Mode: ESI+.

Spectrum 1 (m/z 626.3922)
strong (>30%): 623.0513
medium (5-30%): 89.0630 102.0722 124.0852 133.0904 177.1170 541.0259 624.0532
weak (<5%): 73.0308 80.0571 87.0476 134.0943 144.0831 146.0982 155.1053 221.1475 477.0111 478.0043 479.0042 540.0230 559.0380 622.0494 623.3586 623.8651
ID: Tentative composition C33H56NO10+. This spectrum alone may not be enough to confirm it. Much of the strong signal is not assigned to this ion. It comes off at 4.1 min.

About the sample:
Sample origin: Homo sapiens
Mass spectrometer: maXis
Preparation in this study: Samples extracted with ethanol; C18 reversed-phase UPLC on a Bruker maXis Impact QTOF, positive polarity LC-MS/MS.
Material: oral cavity swab
Method: C18 RP-UPLC maXis Impact positive mode
Clinical group: healthy late preterm infant
